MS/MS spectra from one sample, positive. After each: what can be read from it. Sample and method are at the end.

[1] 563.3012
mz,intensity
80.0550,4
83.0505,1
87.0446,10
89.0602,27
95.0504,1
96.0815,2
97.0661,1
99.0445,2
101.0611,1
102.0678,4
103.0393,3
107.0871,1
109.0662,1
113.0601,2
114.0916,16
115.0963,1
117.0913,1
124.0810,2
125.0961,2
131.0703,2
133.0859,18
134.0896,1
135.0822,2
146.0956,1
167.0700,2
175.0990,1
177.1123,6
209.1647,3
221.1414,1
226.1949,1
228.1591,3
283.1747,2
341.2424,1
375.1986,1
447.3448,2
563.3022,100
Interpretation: Best ion formula, uncertain: C25H48NaO12+. Another ion of the same compound would help confirm this. Confidence 0.64. Retention 3.5 min.
Peak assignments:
- 563.3022 C25H48NaO12+ (precursor)
- 375.1986 C16H32NaO8+
- 283.1747 C12H27O7+
- 177.1123 C8H17O4+
- 167.0700 C9H11O3+
- 131.0703 C6H11O3+
- 125.0961 C8H13O+
- 117.0913 C6H13O2+
- 113.0601 C6H9O2+
- 103.0393 C4H7O3+
- 99.0445 C5H7O2+
- 89.0602 C4H9O2+
- 87.0446 C4H7O2+

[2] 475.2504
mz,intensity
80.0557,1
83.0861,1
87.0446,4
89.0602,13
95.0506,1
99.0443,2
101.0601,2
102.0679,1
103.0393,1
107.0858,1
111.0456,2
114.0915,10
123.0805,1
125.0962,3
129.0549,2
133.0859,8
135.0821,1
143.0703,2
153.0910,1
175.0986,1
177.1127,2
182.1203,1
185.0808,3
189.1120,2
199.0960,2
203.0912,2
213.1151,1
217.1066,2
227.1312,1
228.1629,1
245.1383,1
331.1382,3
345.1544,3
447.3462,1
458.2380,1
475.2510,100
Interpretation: Best ion formula, uncertain: C21H40NaO10+. Another ion of the same compound would help confirm this. Confidence 0.68. Retention 3.4 min.
Peak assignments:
- 475.2510 C21H40NaO10+ (precursor)
- 331.1382 C13H24NaO8+
- 245.1383 C12H21O5+
- 217.1066 C10H17O5+
- 203.0912 C9H15O5+
- 199.0960 C10H15O4+
- 189.1120 C9H17O4+
- 185.0808 C9H13O4+
- 177.1127 C8H17O4+
- 153.0910 C9H13O2+
- 143.0703 C7H11O3+
- 129.0549 C6H9O3+
- 125.0962 C8H13O+
- 123.0805 C8H11O+
- 107.0858 C8H11+
- 103.0393 C4H7O3+
- 101.0601 C5H9O2+
- 99.0443 C5H7O2+
- 89.0602 C4H9O2+
- 87.0446 C4H7O2+
- 83.0861 C6H11+

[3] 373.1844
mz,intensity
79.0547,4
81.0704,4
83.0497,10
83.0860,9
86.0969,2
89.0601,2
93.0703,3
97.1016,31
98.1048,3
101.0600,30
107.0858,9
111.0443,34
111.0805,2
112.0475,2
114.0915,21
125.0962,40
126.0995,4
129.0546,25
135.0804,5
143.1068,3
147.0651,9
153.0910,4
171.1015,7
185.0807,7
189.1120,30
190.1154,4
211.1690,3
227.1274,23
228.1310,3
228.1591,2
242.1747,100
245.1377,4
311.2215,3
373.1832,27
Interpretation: Precursor loses C6H10O4 to 227.1274. Fragments with one fitting formula: 129.0546 C6H9O3+, 125.0962 C8H13O+, 114.0915 C6H12NO+, 111.0443 C6H7O2+, 107.0858 C8H11+, 101.0600 C5H9O2+, 97.1016 C7H13+, 83.0860 C6H11+, 83.0497 C5H7O+. No confident formula. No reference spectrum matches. Retention 3.4 min.

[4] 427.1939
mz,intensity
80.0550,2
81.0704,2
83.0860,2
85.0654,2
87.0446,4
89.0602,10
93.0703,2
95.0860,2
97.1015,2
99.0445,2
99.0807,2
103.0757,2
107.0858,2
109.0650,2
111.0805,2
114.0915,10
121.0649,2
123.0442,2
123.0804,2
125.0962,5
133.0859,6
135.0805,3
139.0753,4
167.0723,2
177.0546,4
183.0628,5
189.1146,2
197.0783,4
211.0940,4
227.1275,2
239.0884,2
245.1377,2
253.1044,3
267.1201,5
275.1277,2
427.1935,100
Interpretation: Best ion formula, uncertain: C19H32NaO9+. Retention 3.5 min.
Peak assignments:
- 427.1935 C19H32NaO9+ (precursor)
- 275.1277 C16H19O4+
- 267.1201 C12H20NaO5+
- 253.1044 C11H18NaO5+
- 245.1377 C12H21O5+
- 239.0884 C10H16NaO5+
- 227.1275 C12H19O4+
- 211.0940 C9H16NaO4+
- 197.0783 C8H14NaO4+
- 183.0628 C7H12NaO4+
- 177.0546 C10H9O3+
- 139.0753 C8H11O2+
- 135.0805 C9H11O+
- 125.0962 C8H13O+
- 123.0804 C8H11O+
- 123.0442 C7H7O2+
- 121.0649 C8H9O+
- 111.0805 C7H11O+
- 109.0650 C7H9O+
- 107.0858 C8H11+
- 103.0757 C5H11O2+
- 99.0807 C6H11O+
- 99.0445 C5H7O2+
- 97.1015 C7H13+
- 95.0860 C7H11+
- 93.0703 C7H9+
- 89.0602 C4H9O2+
- 87.0446 C4H7O2+
- 85.0654 C5H9O+
- 83.0860 C6H11+
- 81.0704 C6H9+

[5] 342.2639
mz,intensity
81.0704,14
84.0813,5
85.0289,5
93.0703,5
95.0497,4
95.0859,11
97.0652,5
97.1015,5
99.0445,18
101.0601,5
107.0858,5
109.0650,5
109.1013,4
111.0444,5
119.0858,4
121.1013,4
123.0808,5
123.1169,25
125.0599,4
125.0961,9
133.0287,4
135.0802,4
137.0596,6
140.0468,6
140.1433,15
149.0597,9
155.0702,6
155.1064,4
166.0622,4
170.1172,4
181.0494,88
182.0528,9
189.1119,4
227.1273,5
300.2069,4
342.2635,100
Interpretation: Best ion formula, uncertain: C19H36NO4+. Confidence 0.58. Retention 3.4 min.
Peak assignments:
- 342.2635 C19H36NO4+ (precursor)
- 227.1273 C12H19O4+
- 189.1119 C9H17O4+
- 170.1172 C9H16NO2+
- 155.1064 C9H15O2+
- 155.0702 C8H11O3+
- 149.0597 C9H9O2+
- 140.1433 C9H18N+
- 137.0596 C8H9O2+
- 135.0802 C9H11O+
- 133.0287 C8H5O2+
- 125.0961 C8H13O+
- 125.0599 C7H9O2+
- 123.1169 C9H15+
- 123.0808 C8H11O+
- 121.1013 C9H13+
- 119.0858 C9H11+
- 111.0444 C6H7O2+
- 109.1013 C8H13+
- 109.0650 C7H9O+
- 107.0858 C8H11+
- 101.0601 C5H9O2+
- 99.0445 C5H7O2+
- 97.1015 C7H13+
- 97.0652 C6H9O+
- 95.0859 C7H11+
- 95.0497 C6H7O+
- 93.0703 C7H9+
- 85.0289 C4H5O2+
- 84.0813 C5H10N+
- 81.0704 C6H9+

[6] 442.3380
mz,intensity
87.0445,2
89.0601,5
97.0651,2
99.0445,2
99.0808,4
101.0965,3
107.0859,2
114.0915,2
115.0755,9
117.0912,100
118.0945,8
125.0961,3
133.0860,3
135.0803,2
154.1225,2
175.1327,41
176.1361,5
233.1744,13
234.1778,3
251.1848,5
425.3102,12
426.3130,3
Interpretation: [M+NH4]+ of C21H44O8, probably PPG (7), CC(O)COC(C)COC(C)COC(C)COC(C)COC(C)COC(C)CO. Confidence 0.74. Retention 3.6 min.
Peak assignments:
- 425.3102 C21H45O8+ (NH3 lost)
- 251.1848 C12H27O5+
- 233.1744 C12H25O4+
- 175.1327 C9H19O3+
- 117.0912 C6H13O2+
- 115.0755 C6H11O2+
- 99.0808 C6H11O+
- 89.0601 C4H9O2+ from *COC(C)CO
Chance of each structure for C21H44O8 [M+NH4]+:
- 0.74 PPG (7), CC(O)COC(C)COC(C)COC(C)COC(C)COC(C)COC(C)CO
- 0.04 CC(O)COCC(C)OCC(C)OCC(C)OCC(C)OCC(C)OCC(C)O
- 0.22 none of these

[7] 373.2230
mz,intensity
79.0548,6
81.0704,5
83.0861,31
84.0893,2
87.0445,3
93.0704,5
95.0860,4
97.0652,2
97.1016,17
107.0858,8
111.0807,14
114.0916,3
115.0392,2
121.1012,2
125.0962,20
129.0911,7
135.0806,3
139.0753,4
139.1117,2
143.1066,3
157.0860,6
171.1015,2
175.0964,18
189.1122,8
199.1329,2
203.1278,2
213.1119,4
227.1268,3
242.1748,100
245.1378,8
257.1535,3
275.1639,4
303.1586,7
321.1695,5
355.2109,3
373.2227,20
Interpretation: Best ion formula, uncertain: C19H33O7+. This scan alone may not settle the call. Confidence 0.80. Retention 3.6 min.
Peak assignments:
- 373.2227 C19H33O7+ (precursor)
- 321.1695 C18H25O5+ (CH8O2 lost)
- 303.1586 C18H23O4+ (CH10O3 lost)
- 245.1378 C12H21O5+
- 189.1122 C9H17O4+
- 175.0964 C8H15O4+
- 157.0860 C8H13O3+
- 139.0753 C8H11O2+
- 129.0911 C7H13O2+
- 125.0962 C8H13O+
- 111.0807 C7H11O+
- 107.0858 C8H11+
- 97.1016 C7H13+
- 93.0704 C7H9+
- 83.0861 C6H11+
- 81.0704 C6H9+
- 79.0548 C6H7+

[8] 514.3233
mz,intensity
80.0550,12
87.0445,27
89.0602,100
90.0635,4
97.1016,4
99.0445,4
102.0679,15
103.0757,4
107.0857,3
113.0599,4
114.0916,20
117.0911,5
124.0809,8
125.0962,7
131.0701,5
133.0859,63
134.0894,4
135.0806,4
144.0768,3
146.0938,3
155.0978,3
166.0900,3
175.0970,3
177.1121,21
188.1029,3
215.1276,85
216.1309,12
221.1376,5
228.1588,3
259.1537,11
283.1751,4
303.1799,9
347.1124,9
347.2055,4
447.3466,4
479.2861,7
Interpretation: Likely formula C23H44O11 ([M+NH4]+, ion C23H48NO11+). Confidence 0.88. Retention 3.4 min.
Peak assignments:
- 479.2861 C23H43O10+ (H2O + NH3 lost)
- 259.1537 C13H23O5+
- 221.1376 C10H21O5+
- 215.1276 C11H19O4+
- 177.1121 C8H17O4+
- 131.0701 C6H11O3+
- 125.0962 C8H13O+
- 117.0911 C6H13O2+
- 97.1016 C7H13+
- 89.0602 C4H9O2+
- 87.0445 C4H7O2+
Chance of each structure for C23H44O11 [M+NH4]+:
- 0.18 O=C(O)CCCCCCCC(=O)OCCOCCOCCOCCOCCOCCOCCO (in silico)
- 0.82 none of these

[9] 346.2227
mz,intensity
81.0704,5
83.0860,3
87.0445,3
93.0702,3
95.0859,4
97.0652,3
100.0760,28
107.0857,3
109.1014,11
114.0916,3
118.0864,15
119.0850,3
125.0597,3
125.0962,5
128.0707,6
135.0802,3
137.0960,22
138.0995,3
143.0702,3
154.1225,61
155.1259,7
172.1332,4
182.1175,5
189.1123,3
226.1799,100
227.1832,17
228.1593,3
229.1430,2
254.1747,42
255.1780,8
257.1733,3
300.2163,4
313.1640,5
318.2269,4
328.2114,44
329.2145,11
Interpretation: Best ion formula, uncertain: C17H32NO6+. This scan alone may not settle the call. Confidence 0.84. Retention 3.4 min.
Peak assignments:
- 328.2114 C17H30NO5+ (H2O lost)
- 300.2163 C16H30NO4+ (CH2O2 lost)
- 254.1747 C14H24NO3+ (C3H8O3 lost)
- 226.1799 C13H24NO2+
- 182.1175 C10H16NO2+
- 154.1225 C9H16NO+
- 137.0960 C9H13O+
- 128.0707 C6H10NO2+
- 125.0962 C8H13O+
- 118.0864 C5H12NO2+
- 109.1014 C8H13+
- 100.0760 C5H10NO+
- 81.0704 C6H9+

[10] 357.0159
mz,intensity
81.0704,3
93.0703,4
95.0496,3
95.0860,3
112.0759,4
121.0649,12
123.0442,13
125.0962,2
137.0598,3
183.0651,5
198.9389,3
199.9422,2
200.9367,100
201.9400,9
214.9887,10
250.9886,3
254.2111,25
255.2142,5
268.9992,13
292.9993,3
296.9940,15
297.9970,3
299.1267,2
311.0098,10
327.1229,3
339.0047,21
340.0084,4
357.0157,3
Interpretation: Fragments with one fitting formula: 123.0442 C7H7O2+, 121.0649 C8H9O+. No confident formula. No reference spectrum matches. Retention 3.5 min.

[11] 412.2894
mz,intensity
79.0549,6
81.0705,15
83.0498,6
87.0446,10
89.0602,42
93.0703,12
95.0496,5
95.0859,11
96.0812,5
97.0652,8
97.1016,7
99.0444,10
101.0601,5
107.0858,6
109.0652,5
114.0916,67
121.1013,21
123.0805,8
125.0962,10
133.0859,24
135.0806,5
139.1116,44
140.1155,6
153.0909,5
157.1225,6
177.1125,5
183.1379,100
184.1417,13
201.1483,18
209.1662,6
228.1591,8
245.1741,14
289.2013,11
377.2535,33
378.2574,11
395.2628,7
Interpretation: Best ion formula, uncertain: C19H42NO8+. Confidence 0.77. Retention 3.5 min.
Peak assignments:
- 395.2628 C19H39O8+ (NH3 lost)
- 377.2535 C19H37O7+ (H2O + NH3 lost)
- 201.1483 C11H21O3+
- 183.1379 C11H19O2+
- 177.1125 C8H17O4+
- 157.1225 C9H17O2+
- 153.0909 C9H13O2+
- 139.1116 C9H15O+
- 135.0806 C9H11O+
- 125.0962 C8H13O+
- 123.0805 C8H11O+
- 121.1013 C9H13+
- 109.0652 C7H9O+
- 107.0858 C8H11+
- 101.0601 C5H9O2+
- 99.0444 C5H7O2+
- 97.1016 C7H13+
- 97.0652 C6H9O+
- 95.0859 C7H11+
- 95.0496 C6H7O+
- 93.0703 C7H9+
- 89.0602 C4H9O2+
- 87.0446 C4H7O2+
- 83.0498 C5H7O+
- 81.0705 C6H9+
- 79.0549 C6H7+

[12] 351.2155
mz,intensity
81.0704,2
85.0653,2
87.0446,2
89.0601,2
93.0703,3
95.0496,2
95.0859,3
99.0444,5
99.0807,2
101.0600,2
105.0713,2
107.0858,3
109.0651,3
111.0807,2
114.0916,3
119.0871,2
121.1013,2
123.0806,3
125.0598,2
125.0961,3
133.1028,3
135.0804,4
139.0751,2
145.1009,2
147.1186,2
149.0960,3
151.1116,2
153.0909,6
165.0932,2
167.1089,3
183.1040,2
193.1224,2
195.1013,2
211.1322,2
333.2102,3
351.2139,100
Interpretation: Fragments with one fitting formula: 145.1009 C11H13+, 125.0961 C8H13O+, 125.0598 C7H9O2+, 123.0806 C8H11O+, 121.1013 C9H13+, 114.0916 C6H12NO+, 111.0807 C7H11O+, 109.0651 C7H9O+, 107.0858 C8H11+, 101.0600 C5H9O2+, 99.0807 C6H11O+, 99.0444 C5H7O2+, 95.0859 C7H11+, 95.0496 C6H7O+, 93.0703 C7H9+, 89.0601 C4H9O2+, 87.0446 C4H7O2+, 85.0653 C5H9O+, 81.0704 C6H9+. Commonly read as 89.0601 (polyethylene glycol unit), though other structures fit. No confident formula. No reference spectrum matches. Retention 3.3 min.

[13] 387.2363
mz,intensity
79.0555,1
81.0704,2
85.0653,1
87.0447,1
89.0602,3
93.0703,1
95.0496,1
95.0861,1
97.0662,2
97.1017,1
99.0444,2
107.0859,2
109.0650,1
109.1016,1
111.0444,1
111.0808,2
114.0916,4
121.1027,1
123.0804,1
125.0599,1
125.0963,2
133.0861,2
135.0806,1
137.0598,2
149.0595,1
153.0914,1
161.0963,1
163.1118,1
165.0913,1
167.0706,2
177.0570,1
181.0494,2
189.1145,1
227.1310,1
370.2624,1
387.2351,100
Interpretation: Fragments with one fitting formula: 163.1118 C11H15O+, 135.0806 C9H11O+, 125.0963 C8H13O+, 125.0599 C7H9O2+, 123.0804 C8H11O+, 114.0916 C6H12NO+, 111.0808 C7H11O+, 111.0444 C6H7O2+, 109.1016 C8H13+, 109.0650 C7H9O+, 107.0859 C8H11+, 99.0444 C5H7O2+, 97.1017 C7H13+, 95.0861 C7H11+, 95.0496 C6H7O+, 93.0703 C7H9+, 89.0602 C4H9O2+, 87.0447 C4H7O2+, 85.0653 C5H9O+, 81.0704 C6H9+. Commonly read as 89.0602 (polyethylene glycol unit), though other structures fit. No confident formula. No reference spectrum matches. Retention 3.3 min.

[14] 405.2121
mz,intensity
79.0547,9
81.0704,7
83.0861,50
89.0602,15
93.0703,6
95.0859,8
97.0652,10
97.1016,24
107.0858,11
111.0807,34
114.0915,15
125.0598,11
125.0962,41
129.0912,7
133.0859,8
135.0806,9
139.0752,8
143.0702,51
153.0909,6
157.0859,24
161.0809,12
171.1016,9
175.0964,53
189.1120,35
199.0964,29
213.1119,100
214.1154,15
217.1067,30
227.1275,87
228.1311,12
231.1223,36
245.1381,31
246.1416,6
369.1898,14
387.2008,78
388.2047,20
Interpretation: Best ion formula, uncertain: C19H33O9+. Retention 3.6 min.
Peak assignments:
- 387.2008 C19H31O8+ (H2O lost)
- 369.1898 C19H29O7+ (2 H2O lost)
- 245.1381 C12H21O5+
- 231.1223 C11H19O5+
- 227.1275 C12H19O4+
- 217.1067 C10H17O5+
- 213.1119 C11H17O4+
- 199.0964 C10H15O4+
- 189.1120 C9H17O4+
- 175.0964 C8H15O4+
- 171.1016 C9H15O3+
- 161.0809 C7H13O4+
- 157.0859 C8H13O3+
- 153.0909 C9H13O2+
- 143.0702 C7H11O3+
- 139.0752 C8H11O2+
- 135.0806 C9H11O+
- 129.0912 C7H13O2+
- 125.0962 C8H13O+
- 125.0598 C7H9O2+
- 111.0807 C7H11O+
- 107.0858 C8H11+
- 97.1016 C7H13+
- 97.0652 C6H9O+
- 95.0859 C7H11+
- 93.0703 C7H9+
- 89.0602 C4H9O2+
- 83.0861 C6H11+
- 81.0704 C6H9+
- 79.0547 C6H7+

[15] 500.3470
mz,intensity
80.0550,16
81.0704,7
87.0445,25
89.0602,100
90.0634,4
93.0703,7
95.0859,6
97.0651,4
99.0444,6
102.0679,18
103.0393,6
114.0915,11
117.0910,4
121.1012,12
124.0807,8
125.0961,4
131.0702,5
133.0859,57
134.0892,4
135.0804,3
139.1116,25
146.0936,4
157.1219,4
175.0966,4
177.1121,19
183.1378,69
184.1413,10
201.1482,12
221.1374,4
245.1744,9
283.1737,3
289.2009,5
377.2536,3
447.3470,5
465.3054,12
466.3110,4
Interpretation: Fragments with one fitting formula: 121.1012 C9H13+, 114.0915 C6H12NO+, 103.0393 C4H7O3+, 99.0444 C5H7O2+, 95.0859 C7H11+, 93.0703 C7H9+, 89.0602 C4H9O2+, 87.0445 C4H7O2+, 81.0704 C6H9+. Commonly read as 89.0602 (polyethylene glycol unit), though other structures fit. No confident formula. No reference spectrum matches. Retention 3.6 min.

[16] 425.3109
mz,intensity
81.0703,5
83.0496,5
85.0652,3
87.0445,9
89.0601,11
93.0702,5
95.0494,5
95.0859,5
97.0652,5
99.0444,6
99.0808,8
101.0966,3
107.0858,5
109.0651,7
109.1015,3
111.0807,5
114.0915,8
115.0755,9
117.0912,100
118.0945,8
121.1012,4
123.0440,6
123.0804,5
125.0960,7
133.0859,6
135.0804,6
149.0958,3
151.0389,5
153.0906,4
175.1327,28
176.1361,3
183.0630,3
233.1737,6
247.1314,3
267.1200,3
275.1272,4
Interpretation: [M+H]+ of C21H44O8; probably PPG (7), CC(O)COC(C)COC(C)COC(C)COC(C)COC(C)COC(C)CO or a near isomer. Class: Organooxygen compounds. Confidence 0.78. Retention 3.6 min.
Peak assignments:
- 175.1327 C9H19O3+
- 151.0389 C8H7O3+
- 135.0804 C9H11O+
- 125.0960 C8H13O+
- 123.0804 C8H11O+
- 123.0440 C7H7O2+
- 117.0912 C6H13O2+
- 115.0755 C6H11O2+
- 111.0807 C7H11O+
- 109.0651 C7H9O+
- 107.0858 C8H11+
- 99.0808 C6H11O+
- 99.0444 C5H7O2+
- 97.0652 C6H9O+
- 95.0859 C7H11+
- 95.0494 C6H7O+
- 93.0702 C7H9+
- 89.0601 C4H9O2+
- 87.0445 C4H7O2+
- 83.0496 C5H7O+
- 81.0703 C6H9+
Chance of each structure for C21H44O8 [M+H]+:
- 0.34 PPG (7), CC(O)COC(C)COC(C)COC(C)COC(C)COC(C)COC(C)CO
- 0.05 OCCCOCCCOCCCOCCCOCCCOCCCOCCCO
- 0.04 CC(O)COCC(C)OCC(C)OCC(C)OCC(C)OCC(C)OCC(C)O
- 0.57 none of these

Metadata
Source given for the study: environmental samples
Instrument: Q Exactive
Extract: 50% ethanol swab
Setting: roommates apartment
Material: surface swab
Title: MS Human Habitat Group 4
